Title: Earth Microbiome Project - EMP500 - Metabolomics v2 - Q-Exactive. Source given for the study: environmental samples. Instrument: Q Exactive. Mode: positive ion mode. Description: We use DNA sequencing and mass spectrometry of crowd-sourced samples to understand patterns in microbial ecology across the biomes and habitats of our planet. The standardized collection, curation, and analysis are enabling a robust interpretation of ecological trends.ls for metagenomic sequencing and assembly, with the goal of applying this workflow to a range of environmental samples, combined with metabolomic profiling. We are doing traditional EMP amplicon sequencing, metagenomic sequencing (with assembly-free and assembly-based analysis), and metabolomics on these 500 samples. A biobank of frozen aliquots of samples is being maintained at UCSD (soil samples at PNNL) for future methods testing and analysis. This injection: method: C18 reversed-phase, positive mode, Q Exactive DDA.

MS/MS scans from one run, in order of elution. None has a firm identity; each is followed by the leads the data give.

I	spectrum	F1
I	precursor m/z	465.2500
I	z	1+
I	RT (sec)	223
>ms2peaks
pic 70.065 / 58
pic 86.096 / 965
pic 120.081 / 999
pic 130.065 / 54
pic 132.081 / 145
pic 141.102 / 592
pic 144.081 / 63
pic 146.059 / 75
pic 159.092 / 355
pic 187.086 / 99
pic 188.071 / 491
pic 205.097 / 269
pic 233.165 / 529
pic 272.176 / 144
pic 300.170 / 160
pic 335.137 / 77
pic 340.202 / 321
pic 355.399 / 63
Ion C26H33N4O4+, likely [M+H]+ of C26H32N4O4; structure open. A better scan would help confirm this. Estimated probability 0.75.
Possible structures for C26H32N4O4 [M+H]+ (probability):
  CCC(C)C(N)C(=O)NC(Cc1c[nH]c2ccccc12)C(=O)NC(Cc1ccccc1)C(=O)O, p=0.38
  CC(C)CC(N)C(=O)NC(Cc1c[nH]c2ccccc12)C(=O)NC(Cc1ccccc1)C(=O)O, p=0.03
  something else, p=0.59
Annotated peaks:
  70.065 C4H8N+
  86.096 C5H12N+
  120.081 C8H10N+
  130.065 C9H8N+
  132.081 C9H10N+
  141.102 C7H13N2O+
  144.081 C10H10N+
  146.059 C9H8NO+
  159.092 C10H11N2+
  187.086 C11H11N2O+
  188.071 C11H10NO2+
  205.097 C11H13N2O2+
  233.165 C14H21N2O+
  272.176 C16H22N3O+ (loss of C10H11NO3)
  300.170 C17H22N3O2+ (loss of C9H11NO2)
  340.202 C20H26N3O2+ (loss of C6H7NO2)

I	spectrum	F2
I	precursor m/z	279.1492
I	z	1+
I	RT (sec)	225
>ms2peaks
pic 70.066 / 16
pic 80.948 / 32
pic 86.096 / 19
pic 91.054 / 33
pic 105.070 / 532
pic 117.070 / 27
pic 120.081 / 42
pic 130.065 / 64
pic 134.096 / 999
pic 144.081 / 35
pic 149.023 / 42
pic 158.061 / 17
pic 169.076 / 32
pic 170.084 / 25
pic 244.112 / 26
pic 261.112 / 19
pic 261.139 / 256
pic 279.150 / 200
Likely 1-(1H-indol-3-yl)-2-(2-phenylethylamino)ethanone, O=C(CNCCc1ccccc1)c1c[nH]c2ccccc12 (C18H18N2O, [M+H]+). Likely class: Indoles and derivatives. Estimated probability 0.75.
Possible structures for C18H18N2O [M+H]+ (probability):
  1-(1H-indol-3-yl)-2-(2-phenylethylamino)ethanone, O=C(CNCCc1ccccc1)c1c[nH]c2ccccc12, p=0.75
  something else, p=0.25
Annotated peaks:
  105.070 C8H9+ (piece *CCc1ccccc1)
  120.081 C8H10N+ (loss of C10H9NO)
  130.065 C9H8N+ indolylmethyl (quinolinium)
  134.096 C9H12N+ (piece *CNCCc1ccccc1)
  261.139 C18H17N2+ (loss of H2O)
  279.150 C18H19N2O+ (precursor)

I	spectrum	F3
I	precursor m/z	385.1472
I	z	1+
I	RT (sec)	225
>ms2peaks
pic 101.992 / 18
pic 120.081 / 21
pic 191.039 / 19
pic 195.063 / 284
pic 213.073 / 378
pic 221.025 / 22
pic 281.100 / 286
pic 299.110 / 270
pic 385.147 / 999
Likely CC(O)CC(=O)OC(C)CC(=O)OC(C)CC(=O)OC(C)CC(=O)O (C16H26O9, [M+Na]+). Likely class: Carboxylic acids and derivatives. Estimated probability 0.78.
Possible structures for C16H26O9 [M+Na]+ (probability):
  CC(O)CC(=O)OC(C)CC(=O)OC(C)CC(=O)OC(C)CC(=O)O, p=0.78
  something else, p=0.22
Annotated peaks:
  195.063 C8H12NaO4+ (loss of C8H14O5)
  213.073 C8H14NaO5+ (loss of C8H12O4)
  281.100 C12H18NaO6+ (loss of C4H8O3)
  299.110 C12H20NaO7+ (loss of C4H6O2)
  385.147 C16H26NaO9+ (precursor)

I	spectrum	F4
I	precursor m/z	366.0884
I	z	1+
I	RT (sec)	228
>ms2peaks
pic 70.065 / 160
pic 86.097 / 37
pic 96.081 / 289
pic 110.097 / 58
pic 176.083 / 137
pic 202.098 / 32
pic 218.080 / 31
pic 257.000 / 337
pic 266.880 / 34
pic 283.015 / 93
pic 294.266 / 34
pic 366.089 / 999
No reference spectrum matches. Formula: undetermined. Low-mass fragments fit 110.097 C7H12N+, 96.081 C6H10N+, 86.097 C5H12N+, 70.065 C4H8N+. Possible markers: 70.065 (proline immonium).

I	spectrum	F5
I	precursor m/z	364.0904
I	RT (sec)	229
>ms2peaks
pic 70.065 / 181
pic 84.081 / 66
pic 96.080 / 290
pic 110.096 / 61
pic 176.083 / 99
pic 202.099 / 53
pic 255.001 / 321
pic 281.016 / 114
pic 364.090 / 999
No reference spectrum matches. Tentative formulas, best first: C12H19N3O8P+ (100% of fragment height); C18H23BrNO2+ (100% of fragment height). Low-mass fragments fit 110.096 C7H12N+, 96.080 C6H10N+, 84.081 C5H10N+, 70.065 C4H8N+. Possible markers: 84.081 (lysine or pipecolate immonium), 70.065 (proline immonium).

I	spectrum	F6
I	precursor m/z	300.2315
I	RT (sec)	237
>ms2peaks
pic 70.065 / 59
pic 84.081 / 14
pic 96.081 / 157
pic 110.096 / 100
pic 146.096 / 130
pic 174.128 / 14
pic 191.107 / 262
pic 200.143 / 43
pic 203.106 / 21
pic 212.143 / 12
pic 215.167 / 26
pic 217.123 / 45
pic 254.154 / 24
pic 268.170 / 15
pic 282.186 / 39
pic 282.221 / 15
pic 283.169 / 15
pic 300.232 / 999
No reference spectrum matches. Formula: undetermined. Low-mass fragments fit 174.128 C12H16N+, 146.096 C10H12N+, 110.096 C7H12N+, 96.081 C6H10N+, 84.081 C5H10N+, 70.065 C4H8N+. Possible markers: 70.065 (proline immonium).

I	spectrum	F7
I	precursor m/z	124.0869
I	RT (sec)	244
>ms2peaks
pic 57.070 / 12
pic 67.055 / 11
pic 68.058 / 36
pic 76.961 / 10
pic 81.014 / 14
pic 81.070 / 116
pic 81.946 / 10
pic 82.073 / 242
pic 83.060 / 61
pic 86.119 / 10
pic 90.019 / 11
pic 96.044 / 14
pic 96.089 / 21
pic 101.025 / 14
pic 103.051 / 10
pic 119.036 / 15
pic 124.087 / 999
Ion C6H10N3+, likely [M+H]+ of C6H9N3; structure open.

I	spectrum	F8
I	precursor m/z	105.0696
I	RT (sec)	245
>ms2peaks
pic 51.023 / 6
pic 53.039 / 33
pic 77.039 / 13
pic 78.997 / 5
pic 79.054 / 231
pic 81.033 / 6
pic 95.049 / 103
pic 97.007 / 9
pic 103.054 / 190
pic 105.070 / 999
The ion is C8H9+.

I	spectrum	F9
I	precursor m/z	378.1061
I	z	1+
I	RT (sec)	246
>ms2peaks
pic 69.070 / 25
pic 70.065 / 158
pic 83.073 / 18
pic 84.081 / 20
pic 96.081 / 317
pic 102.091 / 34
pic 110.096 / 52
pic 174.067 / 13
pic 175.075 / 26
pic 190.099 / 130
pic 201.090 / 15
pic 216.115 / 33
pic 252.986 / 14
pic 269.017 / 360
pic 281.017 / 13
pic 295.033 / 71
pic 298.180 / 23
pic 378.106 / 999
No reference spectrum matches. Tentative formulas, best first: C13H21N3O8P+ (92% of fragment height); C19H25BrNO2+ (100% of fragment height); C18H17N3NaO5+ (92% of fragment height). If right, neutral C13H20N3O8P, [M+H]+. Assuming C13H21N3O8P+: assigned ions: 295.033 C8H12N2O8P+, 269.017 C6H10N2O8P+, 175.075 C11H11O2+, 110.096 C7H12N+, 102.091 C5H12NO+, 96.081 C6H10N+, 84.081 C5H10N+, 70.065 C4H8N+, 69.070 C5H9+.

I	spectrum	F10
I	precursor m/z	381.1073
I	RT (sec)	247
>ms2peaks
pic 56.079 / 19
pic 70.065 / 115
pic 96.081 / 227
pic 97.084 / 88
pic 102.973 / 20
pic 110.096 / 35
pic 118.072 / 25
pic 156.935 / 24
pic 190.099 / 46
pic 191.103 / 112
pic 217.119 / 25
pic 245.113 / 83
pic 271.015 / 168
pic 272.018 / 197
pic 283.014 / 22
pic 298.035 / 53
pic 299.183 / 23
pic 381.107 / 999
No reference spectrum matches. Tentative formulas, best first: C12H21N4O8S+ (76% of fragment height). Low-mass fragments fit 110.096 C7H12N+, 96.081 C6H10N+, 70.065 C4H8N+. Possible markers: 70.065 (proline immonium).

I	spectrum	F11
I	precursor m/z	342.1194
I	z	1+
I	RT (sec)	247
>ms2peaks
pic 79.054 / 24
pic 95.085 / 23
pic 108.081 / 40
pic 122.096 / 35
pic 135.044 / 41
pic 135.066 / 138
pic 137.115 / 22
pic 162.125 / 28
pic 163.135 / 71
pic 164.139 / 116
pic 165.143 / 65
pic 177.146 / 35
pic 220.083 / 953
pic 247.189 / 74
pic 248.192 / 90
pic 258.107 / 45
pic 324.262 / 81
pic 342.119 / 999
Best ion formula, uncertain: C16H16N5O4+. A better scan would help confirm this. Estimated probability 0.72.
Possible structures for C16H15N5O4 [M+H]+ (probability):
  CNC1=NC(=Nc2nc(Cc3ccc4c(c3)OCO4)cn2C)C(=O)O1, p=0.22
  clathridine A, CN1C(=O)N=C(Nc2nc(Cc3ccc4c(c3)OCO4)cn2C)C1=O, p=0.12
  something else, p=0.66
Annotated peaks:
  108.081 C7H10N+
  135.044 C8H7O2+
  135.066 C6H7N4+
  220.083 C9H10N5O2+ (loss of C7H6O2)
  342.119 C16H16N5O4+ (precursor)

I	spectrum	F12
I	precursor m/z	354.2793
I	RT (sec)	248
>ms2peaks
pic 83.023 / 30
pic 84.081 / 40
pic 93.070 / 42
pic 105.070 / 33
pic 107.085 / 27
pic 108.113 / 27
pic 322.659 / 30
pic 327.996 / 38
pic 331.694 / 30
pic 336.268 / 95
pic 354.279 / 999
Best ion formula, uncertain: C24H36NO+. Estimated probability 0.82.
Possible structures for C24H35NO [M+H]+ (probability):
  CC(C)C(O)(CC#CCN1CC2(C)CC1CC(C)(C)C2)c1ccccc1, p=0.11
  C=C1CCC2C(C3CC(C)CC13)C2(C(N)C=O)C1C=CC2CCCC2C1, p=0.07
  CC12CCC(O)CC1CCC1C2CCC23CCCC(=CC#N)C2CCC13, p=0.06
  CC12CCC(O)CC1CCC1C2CCC2(C)C(c3cccnc3)CCC12, p=0.04
  something else, p=0.72
Annotated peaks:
  84.081 C5H10N+
  93.070 C7H9+
  105.070 C8H9+
  107.085 C8H11+
  336.268 C24H34N+ (loss of H2O)
  354.279 C24H36NO+ (precursor)

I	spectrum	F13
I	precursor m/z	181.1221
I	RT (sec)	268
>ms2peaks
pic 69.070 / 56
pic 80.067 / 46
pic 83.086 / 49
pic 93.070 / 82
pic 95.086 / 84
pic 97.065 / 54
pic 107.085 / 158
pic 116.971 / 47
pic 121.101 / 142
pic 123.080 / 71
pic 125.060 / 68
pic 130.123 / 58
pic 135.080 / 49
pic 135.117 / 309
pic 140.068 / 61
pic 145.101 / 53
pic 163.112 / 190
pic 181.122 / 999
Likely Dihydroactinidiolide, CC1(C)CCCC2(C)OC(=O)C=C12 (C11H16O2, [M+H]+). Likely class: Benzofurans. Estimated probability 0.79.
Possible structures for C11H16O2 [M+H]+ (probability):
  Dihydroactinidiolide, CC1(C)CCCC2(C)OC(=O)C=C12, p=0.79
  something else, p=0.21
Annotated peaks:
  69.070 C5H9+ (loss of C6H8O2)
  83.086 C6H11+ (loss of C5H6O2)
  93.070 C7H9+ (loss of C4H8O2)
  95.086 C7H11+ (loss of C4H6O2)
  97.065 C6H9O+ (loss of C5H8O)
  107.085 C8H11+ (loss of C3H6O2)
  121.101 C9H13+ (loss of C2H4O2)
  123.080 C8H11O+ (loss of C3H6O)
  125.060 C7H9O2+ (loss of C4H8)
  135.080 C9H11O+ (loss of C2H6O)
  135.117 C10H15+ (loss of CH2O2)
  145.101 C11H13+ (loss of 2 H2O)
  163.112 C11H15O+ (loss of H2O)
  181.122 C11H17O2+ (precursor)

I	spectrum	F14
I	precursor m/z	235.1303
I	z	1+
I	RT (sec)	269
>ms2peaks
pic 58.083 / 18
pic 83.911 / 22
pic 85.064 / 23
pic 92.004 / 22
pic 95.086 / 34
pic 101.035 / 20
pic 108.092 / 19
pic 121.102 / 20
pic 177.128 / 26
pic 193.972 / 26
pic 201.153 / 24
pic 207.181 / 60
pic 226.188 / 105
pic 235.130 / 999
The ion is C12H20NaO3+. Another ion of the same compound would help confirm this.

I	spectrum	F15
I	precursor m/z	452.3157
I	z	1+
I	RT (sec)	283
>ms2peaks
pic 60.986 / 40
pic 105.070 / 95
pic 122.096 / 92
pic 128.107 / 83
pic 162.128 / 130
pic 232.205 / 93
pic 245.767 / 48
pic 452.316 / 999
Best ion formula, uncertain: C29H42NO3+. Estimated probability 0.51.
Annotated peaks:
  105.070 C8H9+
  122.096 C8H12N+
  128.107 C7H14NO+
  162.128 C11H16N+
  232.205 C16H26N+
  452.316 C29H42NO3+ (precursor)

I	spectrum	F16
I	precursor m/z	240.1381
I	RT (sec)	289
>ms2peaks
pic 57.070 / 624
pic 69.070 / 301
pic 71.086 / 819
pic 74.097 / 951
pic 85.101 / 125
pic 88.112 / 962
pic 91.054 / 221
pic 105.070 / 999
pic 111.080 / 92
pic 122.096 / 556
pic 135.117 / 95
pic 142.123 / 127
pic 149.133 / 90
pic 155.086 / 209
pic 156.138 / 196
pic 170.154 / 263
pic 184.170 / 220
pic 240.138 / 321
Ion C16H18NO+, likely [M+H]+ of C16H17NO; structure open. Estimated probability 0.71.
Annotated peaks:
  57.070 C4H9+ (loss of C12H9NO)
  69.070 C5H9+ (loss of C11H9NO)
  71.086 C5H11+ (loss of C11H7NO)
  74.097 C4H12N+ (loss of C12H6O)
  85.101 C6H13+ (loss of C10H5NO)
  91.054 C7H7+ (loss of C9H11NO)
  105.070 C8H9+ (loss of C8H9NO)
  111.080 C7H11O+ (loss of C9H7N)
  122.096 C8H12N+ (loss of C8H6O)
  135.117 C10H15+ (loss of C6H3NO)
  155.086 C12H11+ (loss of C4H7NO)
  240.138 C16H18NO+ (precursor)

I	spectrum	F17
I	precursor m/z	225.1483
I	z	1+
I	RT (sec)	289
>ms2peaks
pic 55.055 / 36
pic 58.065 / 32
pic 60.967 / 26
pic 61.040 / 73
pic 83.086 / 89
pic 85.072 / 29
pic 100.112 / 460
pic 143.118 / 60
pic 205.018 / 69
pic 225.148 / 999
The ion is C13H21O3+. A better scan would help confirm this.

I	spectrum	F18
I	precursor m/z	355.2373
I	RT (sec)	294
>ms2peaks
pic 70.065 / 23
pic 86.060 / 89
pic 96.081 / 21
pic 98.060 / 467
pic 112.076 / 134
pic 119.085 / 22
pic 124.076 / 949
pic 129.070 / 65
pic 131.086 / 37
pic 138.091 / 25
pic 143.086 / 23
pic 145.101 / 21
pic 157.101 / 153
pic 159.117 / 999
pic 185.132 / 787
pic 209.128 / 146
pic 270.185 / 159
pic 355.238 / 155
Best ion formula, uncertain: C22H31N2O2+. Estimated probability 0.77.
Annotated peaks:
  86.060 C4H8NO+
  98.060 C5H8NO+
  112.076 C6H10NO+
  124.076 C7H10NO+
  129.070 C10H9+
  157.101 C12H13+ (loss of C10H18N2O2)
  159.117 C12H15+ (loss of C10H16N2O2)
  185.132 C14H17+ (loss of C8H14N2O2)
  209.128 C11H17N2O2+ (loss of C11H14)
  270.185 C18H24NO+ (loss of C4H7NO)
  355.238 C22H31N2O2+ (precursor)

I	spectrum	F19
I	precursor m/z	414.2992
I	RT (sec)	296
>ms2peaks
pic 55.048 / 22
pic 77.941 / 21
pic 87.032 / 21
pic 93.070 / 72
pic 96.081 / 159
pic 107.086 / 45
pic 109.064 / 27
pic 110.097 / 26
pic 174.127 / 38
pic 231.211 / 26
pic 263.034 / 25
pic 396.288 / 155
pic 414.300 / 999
Ion C26H40NO3+, likely [M+H]+ of C26H39NO3; structure open. Estimated probability 0.88.
Annotated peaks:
  93.070 C7H9+
  96.081 C6H10N+
  107.086 C8H11+
  109.064 C7H9O+
  110.097 C7H12N+
  174.127 C12H16N+
  231.211 C17H27+ (loss of C9H13NO3)
  414.300 C26H40NO3+ (precursor)

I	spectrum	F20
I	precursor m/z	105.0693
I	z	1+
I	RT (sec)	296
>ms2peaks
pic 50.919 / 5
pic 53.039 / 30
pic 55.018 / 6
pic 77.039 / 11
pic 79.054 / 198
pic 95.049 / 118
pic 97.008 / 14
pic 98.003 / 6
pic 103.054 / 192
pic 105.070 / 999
The ion is C8H9+.

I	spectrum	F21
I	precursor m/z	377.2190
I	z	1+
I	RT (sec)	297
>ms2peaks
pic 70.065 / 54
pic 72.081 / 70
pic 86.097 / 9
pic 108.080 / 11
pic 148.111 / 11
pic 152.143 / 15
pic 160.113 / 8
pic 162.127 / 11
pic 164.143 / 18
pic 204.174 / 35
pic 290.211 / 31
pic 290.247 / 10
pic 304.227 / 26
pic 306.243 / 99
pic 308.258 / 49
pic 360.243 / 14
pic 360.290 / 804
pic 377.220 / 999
Best ion formula, uncertain: C22H30N2NaO2+. Another ion of the same compound would help confirm this.

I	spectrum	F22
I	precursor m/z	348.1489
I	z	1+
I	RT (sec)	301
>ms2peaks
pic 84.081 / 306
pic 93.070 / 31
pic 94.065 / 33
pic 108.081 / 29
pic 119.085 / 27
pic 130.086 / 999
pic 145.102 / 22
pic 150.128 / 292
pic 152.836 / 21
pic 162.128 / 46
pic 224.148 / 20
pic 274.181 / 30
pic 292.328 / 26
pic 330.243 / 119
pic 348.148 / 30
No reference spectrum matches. Tentative formulas, best first: C11H26NO11+ (77% of fragment height). Low-mass fragments fit 150.128 C10H16N+, 130.086 C6H12NO2+, 84.081 C5H10N+. Possible markers: 84.081 (lysine or pipecolate immonium).

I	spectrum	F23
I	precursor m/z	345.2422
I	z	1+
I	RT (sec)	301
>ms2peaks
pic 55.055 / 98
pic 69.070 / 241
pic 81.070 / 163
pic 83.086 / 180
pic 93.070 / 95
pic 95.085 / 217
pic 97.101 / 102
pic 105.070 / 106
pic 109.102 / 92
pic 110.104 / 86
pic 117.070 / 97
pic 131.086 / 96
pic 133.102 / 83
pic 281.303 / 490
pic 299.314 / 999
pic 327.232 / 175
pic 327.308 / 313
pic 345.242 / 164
The ion is C22H33O3+. Much of the strong signal is not assigned to this ion.

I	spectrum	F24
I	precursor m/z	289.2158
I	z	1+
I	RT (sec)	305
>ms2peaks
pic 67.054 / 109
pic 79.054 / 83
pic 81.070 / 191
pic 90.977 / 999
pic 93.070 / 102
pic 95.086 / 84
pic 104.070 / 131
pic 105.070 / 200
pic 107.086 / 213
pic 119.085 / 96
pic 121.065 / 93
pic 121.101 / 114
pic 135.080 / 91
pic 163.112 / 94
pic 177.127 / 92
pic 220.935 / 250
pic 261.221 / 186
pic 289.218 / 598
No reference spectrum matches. Formula: undetermined. Mass differences fit CO to 261.221. Low-mass fragments fit 163.112 C11H15O+, 135.080 C9H11O+, 121.101 C9H13+, 121.065 C8H9O+, 119.085 C9H11+, 107.086 C8H11+, 105.070 C8H9+, 95.086 C7H11+, 93.070 C7H9+, 81.070 C6H9+, 79.054 C6H7+, 67.054 C5H7+.

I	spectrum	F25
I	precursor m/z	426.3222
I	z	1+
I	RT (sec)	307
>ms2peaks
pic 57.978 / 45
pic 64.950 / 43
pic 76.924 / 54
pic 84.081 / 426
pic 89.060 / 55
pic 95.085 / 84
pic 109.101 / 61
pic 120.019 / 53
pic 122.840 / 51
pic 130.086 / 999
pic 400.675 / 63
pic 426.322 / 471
Best ion formula, uncertain: C24H44NO5+. Likely class: Carboxylic acids and derivatives. Estimated probability 0.78.
Annotated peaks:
  84.081 C5H10N+
  95.085 C7H11+
  109.101 C8H13+
  130.086 C6H12NO2+
  426.322 C24H44NO5+ (precursor)
